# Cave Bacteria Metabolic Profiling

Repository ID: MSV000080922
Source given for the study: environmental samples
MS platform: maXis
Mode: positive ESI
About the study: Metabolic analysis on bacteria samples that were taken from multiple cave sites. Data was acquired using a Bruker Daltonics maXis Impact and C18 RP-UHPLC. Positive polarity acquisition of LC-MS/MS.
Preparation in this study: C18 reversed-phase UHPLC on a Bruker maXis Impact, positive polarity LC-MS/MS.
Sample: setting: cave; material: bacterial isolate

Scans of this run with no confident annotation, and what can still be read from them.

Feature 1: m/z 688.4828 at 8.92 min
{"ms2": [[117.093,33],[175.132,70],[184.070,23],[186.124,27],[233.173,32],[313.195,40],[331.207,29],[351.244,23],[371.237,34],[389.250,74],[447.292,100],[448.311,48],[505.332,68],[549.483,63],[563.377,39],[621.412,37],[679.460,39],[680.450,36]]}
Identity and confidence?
Unassigned.

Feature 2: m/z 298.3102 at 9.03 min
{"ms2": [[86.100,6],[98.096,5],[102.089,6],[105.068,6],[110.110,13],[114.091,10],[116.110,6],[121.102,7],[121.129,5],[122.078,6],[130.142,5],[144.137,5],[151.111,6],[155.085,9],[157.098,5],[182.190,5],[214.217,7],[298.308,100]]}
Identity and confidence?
Best ion formula, uncertain: C19H40NO+.

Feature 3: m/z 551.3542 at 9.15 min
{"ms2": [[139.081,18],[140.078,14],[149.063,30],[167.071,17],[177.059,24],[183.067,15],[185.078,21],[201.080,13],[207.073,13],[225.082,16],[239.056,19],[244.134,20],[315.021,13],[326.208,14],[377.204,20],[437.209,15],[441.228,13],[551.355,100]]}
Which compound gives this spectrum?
Best ion formula, uncertain: C29H52NaO8+. This scan alone may not settle the call.

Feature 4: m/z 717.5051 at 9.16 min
{"ms2": [[109.100,12,"C8H13+"],[117.090,34,"C6H13O2+"],[175.132,32,"C9H19O3+"],[176.138,19],[313.196,19],[331.205,16],[370.182,12],[389.254,28],[390.252,20],[447.291,32],[448.300,18],[505.334,25],[563.373,26,"C29H56O8P+ (loss of C10H18O)"],[575.502,13],[577.514,100],[578.519,29],[579.518,22],[621.413,21,"C32H62O9P+ (loss of C7H12)"]]}
Identity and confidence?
Best ion formula, uncertain: C39H74O9P+. This scan alone may not settle the call. Estimated probability 0.69.
Possible structures for C39H73O9P [M+H]+ (probability): CCCCCCC=CCCCCCCCCCC(=O)OC(COC(=O)CCCCCCCC=CCCCCCC)COP(=O)(O)OCCO (13%); Phosphatidyl ethanol, CCCCCCC=CCCCCCCCC(=O)OC(COC(=O)CCCCCCCC=CCCCCCCCC)COP(=O)(O)OCCO (8%); not listed (79%)

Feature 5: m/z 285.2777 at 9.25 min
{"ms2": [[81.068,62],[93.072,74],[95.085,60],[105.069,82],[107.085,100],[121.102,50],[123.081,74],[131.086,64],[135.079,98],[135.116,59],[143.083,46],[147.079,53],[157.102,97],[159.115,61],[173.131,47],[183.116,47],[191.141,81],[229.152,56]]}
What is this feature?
Best ion formula, uncertain: C18H37O2+. This scan alone may not settle the call. Some main peaks are unassigned, so the spectrum may be mixed.

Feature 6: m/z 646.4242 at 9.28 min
{"ms2": [[188.141,3,"C11H19NNa+"],[189.128,4,"C13H17O+"],[207.133,4,"C11H20NaO2+"],[216.097,4],[223.097,4,"C12H15O4+"],[234.149,15],[262.144,10],[263.145,6,"C19H19O+"],[280.152,20],[362.151,5],[422.171,4],[474.281,12,"C25H41NNaO6+ (loss of C10H20O2)"],[475.288,5],[534.298,17,"C27H45NNaO8+ (loss of C8H16)"],[586.403,18,"C33H57NNaO6+ (loss of C2H4O2)"],[587.406,7],[644.422,5],[646.425,100]]}
Identity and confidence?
Best ion formula, uncertain: C35H61NNaO8+. This scan alone may not settle the call. Estimated probability 0.62.

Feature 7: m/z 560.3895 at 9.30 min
{"ms2": [[177.087,5,"C9H14NaO2+"],[179.074,4],[181.084,5],[181.123,9,"C11H17O2+"],[193.121,4],[207.133,4,"C11H20NaO2+"],[208.129,4,"C10H19NNaO2+"],[236.128,13],[334.122,3],[336.140,9,"C15H23NNaO6+"],[388.248,6,"C21H35NNaO4+ (loss of C10H20O2)"],[446.244,9],[448.265,27,"C23H39NNaO6+ (loss of C8H16)"],[449.263,11],[450.272,3],[500.371,4,"C29H51NNaO4+ (loss of C2H4O2)"],[558.374,4],[560.389,100,"precursor"]]}
Identity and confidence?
Best ion formula, uncertain: C31H55NNaO6+. This scan alone may not settle the call. Estimated probability 0.69.

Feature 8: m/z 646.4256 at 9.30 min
{"ms2": [[205.083,6,"C10H14NaO3+"],[218.159,6],[223.094,10],[234.148,21],[262.141,7],[278.134,17,"C13H21NNaO4+"],[280.154,21],[281.155,10],[321.234,10],[351.256,8],[391.209,8],[472.260,6],[474.276,6],[534.302,11,"C27H45NNaO8+ (loss of C8H16)"],[586.407,19,"C33H57NNaO6+ (loss of C2H4O2)"],[587.403,9],[644.413,16],[646.429,100,"precursor"]]}
What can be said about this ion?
Best ion formula, uncertain: C35H61NNaO8+. This scan alone may not settle the call. Estimated probability 0.72.

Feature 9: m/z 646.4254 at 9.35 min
{"ms2": [[207.137,5],[216.138,6],[234.148,13],[244.134,6,"C15H18NO2+"],[262.142,13],[280.154,17],[281.153,5],[298.163,5],[302.136,5],[305.171,5,"C16H26NaO4+"],[474.279,7,"C25H41NNaO6+ (loss of C10H20O2)"],[526.383,6,"C31H53NNaO4+ (loss of C4H8O4)"],[534.300,8,"C27H45NNaO8+ (loss of C8H16)"],[584.388,4],[586.407,21,"C33H57NNaO6+ (loss of C2H4O2)"],[587.408,10],[644.411,7],[646.426,100,"precursor"]]}
Identity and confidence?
Best ion formula, uncertain: C35H61NNaO8+. This scan alone may not settle the call. Estimated probability 0.72.

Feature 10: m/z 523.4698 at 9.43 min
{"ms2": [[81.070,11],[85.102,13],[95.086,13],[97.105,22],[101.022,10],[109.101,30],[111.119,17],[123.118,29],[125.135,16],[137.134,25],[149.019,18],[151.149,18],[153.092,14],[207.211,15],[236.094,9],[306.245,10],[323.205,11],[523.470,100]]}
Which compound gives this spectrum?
By mass alone: 137.134 C10H17+, 123.118 C9H15+, 111.119 C8H15+, 85.102 C6H13+. Ranked ion formulas (unconfirmed): C33H63O4+ (59% of fragment height).

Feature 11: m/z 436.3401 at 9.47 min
{"ms2": [[61.013,5],[93.069,4,"C7H9+"],[98.035,4],[109.100,4],[121.028,4,"C7H5O2+"],[122.031,4],[125.900,4],[138.055,4],[142.136,4],[149.023,100,"C8H5O3+"],[150.025,19],[151.035,4],[167.034,15,"C8H7O4+"],[236.170,4],[292.027,4],[375.363,4],[389.107,5],[393.294,9]]}
Best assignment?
Best ion formula, uncertain: C26H46NO4+. Estimated probability 0.57.

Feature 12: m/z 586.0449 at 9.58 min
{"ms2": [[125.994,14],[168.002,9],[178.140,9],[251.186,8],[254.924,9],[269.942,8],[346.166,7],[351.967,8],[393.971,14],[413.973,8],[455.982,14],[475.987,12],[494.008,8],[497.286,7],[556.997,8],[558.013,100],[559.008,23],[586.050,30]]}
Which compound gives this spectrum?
Neutral losses: C2H4 to 558.013.

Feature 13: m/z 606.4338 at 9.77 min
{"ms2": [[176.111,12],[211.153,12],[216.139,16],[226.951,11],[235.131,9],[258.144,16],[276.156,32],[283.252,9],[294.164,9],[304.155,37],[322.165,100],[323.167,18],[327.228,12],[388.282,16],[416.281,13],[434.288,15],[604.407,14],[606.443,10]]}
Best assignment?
Ranked ion formulas (unconfirmed): C33H61NNaO7+ (83% of fragment height).

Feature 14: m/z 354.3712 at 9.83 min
{"ms2": [[88.075,6,"C4H10NO+"],[88.117,2],[100.041,1],[100.078,2],[102.091,4,"C5H12NO+"],[109.098,3],[111.118,2],[112.111,2],[116.107,2,"C6H14NO+"],[130.120,2],[144.136,2,"C8H18NO+"],[158.153,4,"C9H20NO+ (loss of C14H28)"],[201.212,2],[284.294,44,"C18H38NO+ (loss of C5H10)"],[285.296,9],[286.297,2],[312.323,2,"C20H42NO+ (loss of C3H6)"],[354.371,100,"precursor"]]}
Best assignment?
C23H48NO+; most likely C23H47NO as [M+H]+. No structure assigned. Likely class: Fatty Acyls. Estimated probability 0.92.
Possible structures for C23H47NO [M+H]+ (probability): amylamine-C18:0, CCCCCCCCCCCCCCCCCC(=O)NCCCCC (23%); N-(3-methylbutyl)octadecanamide, CCCCCCCCCCCCCCCCCC(=O)NCCC(C)C (13%); CCCCCCCCCCCCCCCCCC(=O)NCC(C)CC (in silico) (9%); not listed (55%)

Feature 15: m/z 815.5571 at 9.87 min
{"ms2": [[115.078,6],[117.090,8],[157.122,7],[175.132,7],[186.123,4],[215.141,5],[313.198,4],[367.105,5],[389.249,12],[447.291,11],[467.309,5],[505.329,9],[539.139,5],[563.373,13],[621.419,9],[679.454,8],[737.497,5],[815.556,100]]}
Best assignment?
No annotation.

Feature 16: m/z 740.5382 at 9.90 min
{"ms2": [[97.066,7,"C6H9O+"],[97.108,7],[109.101,10,"C8H13+"],[115.072,10],[123.113,12],[164.004,7],[172.928,7],[175.128,8],[198.972,7],[216.987,8,"C7H6O6P+"],[225.224,8,"C15H29O+"],[299.258,34,"C18H35O3+"],[322.130,8],[323.119,8],[389.246,12],[523.470,100,"C33H63O4+"],[524.469,31,"C32H62NO4+"],[525.477,22]]}
Which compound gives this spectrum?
Best ion formula, uncertain: C38H79NO10P+. This ion alone may not settle the call. Estimated probability 0.63.

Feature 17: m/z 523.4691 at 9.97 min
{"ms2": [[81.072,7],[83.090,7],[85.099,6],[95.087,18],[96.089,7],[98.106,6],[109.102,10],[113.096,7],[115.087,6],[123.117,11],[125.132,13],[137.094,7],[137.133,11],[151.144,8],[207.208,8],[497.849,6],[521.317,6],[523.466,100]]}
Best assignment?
By mass alone: 125.132 C9H17+, 115.087 C5H11N2O+, 109.102 C8H13+, 95.087 C7H11+.

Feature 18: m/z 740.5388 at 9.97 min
{"ms2": [[95.083,8],[109.098,12],[111.118,10,"C8H15+"],[123.119,9,"C9H15+"],[198.970,15],[207.208,10],[216.988,12,"C7H6O6P+"],[287.194,8],[299.256,33,"C18H35O3+"],[313.755,9],[322.130,8],[371.238,10],[429.309,8],[523.468,100,"C33H63O4+"],[524.474,33],[525.472,23],[564.498,9,"C35H66NO4+ (loss of C3H13O6P)"],[565.507,8]]}
Identity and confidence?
Best ion formula, uncertain: C38H79NO10P+.

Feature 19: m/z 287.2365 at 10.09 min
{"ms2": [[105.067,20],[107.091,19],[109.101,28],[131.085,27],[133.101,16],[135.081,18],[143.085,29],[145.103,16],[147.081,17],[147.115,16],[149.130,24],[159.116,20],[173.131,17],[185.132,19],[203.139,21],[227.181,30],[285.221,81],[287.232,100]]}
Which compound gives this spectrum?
Ranked ion formulas (unconfirmed): C20H31O+ (76% of fragment height). If C20H31O+: main product ions: 227.181 C17H23+, 185.132 C14H17+, 173.131 C13H17+, 159.116 C12H15+, 147.081 C10H11O+, 145.103 C11H13+, 143.085 C11H11+, 135.081 C9H11O+, 133.101 C10H13+, 131.085 C10H11+, 109.101 C8H13+.

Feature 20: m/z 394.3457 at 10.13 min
{"ms2": [[106.066,1],[133.086,1],[134.097,24,"C9H12N+"],[135.099,3],[210.125,1],[236.149,1],[250.156,1],[251.166,4],[252.171,1],[282.214,1],[322.252,28,"C23H32N+ (loss of C5H12)"],[323.256,15],[324.261,3],[394.346,100,"precursor"]]}
Best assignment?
[M+H]+ of C28H43N; best candidate, uncertain: DODPA, CC(C)(C)CC(C)(C)c1ccc(Nc2ccc(C(C)(C)CC(C)(C)C)cc2)cc1. Likely class: Benzene and substituted derivatives. Estimated probability 0.69.
Possible structures for C28H43N [M+H]+ (probability): DODPA, CC(C)(C)CC(C)(C)c1ccc(Nc2ccc(C(C)(C)CC(C)(C)C)cc2)cc1 (69%); CCCCCC(C)(C)c1ccc(Nc2ccc(C(C)(C)CCCCC)cc2)cc1 (12%); CCC(C)(C)C(C)(C)c1ccc(Nc2ccc(C(C)(C)C(C)(C)CC)cc2)cc1 (4%); not listed (15%)

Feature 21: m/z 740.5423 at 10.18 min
{"ms2": [[95.087,5,"C7H11+"],[108.084,6],[123.116,7,"C9H15+"],[143.146,5],[147.062,6],[198.974,26],[239.099,6],[299.056,14],[299.256,12,"C18H35O3+"],[300.258,6],[355.070,8],[379.739,6],[435.259,8],[523.468,100,"C33H63O4+"],[523.542,9],[524.474,32],[525.481,8],[566.504,5]]}
Annotation?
Best ion formula, uncertain: C38H79NO10P+. Estimated probability 0.56.

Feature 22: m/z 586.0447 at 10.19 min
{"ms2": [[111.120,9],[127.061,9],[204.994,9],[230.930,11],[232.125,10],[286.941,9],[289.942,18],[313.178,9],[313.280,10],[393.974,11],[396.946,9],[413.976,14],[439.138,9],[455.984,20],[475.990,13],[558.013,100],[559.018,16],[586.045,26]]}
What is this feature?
Neutral losses: C2H4 to 558.013.

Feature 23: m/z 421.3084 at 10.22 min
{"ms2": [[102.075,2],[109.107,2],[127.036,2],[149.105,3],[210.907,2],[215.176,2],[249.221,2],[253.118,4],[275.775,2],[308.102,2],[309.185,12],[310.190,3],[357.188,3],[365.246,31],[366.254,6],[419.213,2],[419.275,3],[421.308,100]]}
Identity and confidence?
Neutral losses: C4H8 to 365.246.

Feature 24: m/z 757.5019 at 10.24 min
{"ms2": [[98.104,8],[117.089,12],[164.008,11],[195.002,100,"C3H9NaO6P+"],[196.005,8],[265.250,9],[339.288,7],[389.252,7],[438.780,13],[447.284,10],[467.300,13],[496.329,6],[523.470,11],[524.478,12],[563.500,25],[565.505,10],[589.517,11],[757.502,18,"precursor"]]}
What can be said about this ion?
C39H75NaO10P+; most likely C39H75O10P as [M+Na]+. No structure assigned. Estimated probability 0.75.

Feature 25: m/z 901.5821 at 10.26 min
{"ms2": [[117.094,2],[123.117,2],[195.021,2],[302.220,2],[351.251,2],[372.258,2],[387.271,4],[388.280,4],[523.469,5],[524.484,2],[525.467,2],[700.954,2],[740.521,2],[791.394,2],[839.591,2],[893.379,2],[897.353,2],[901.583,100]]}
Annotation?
By mass alone: 123.117 C9H15+.
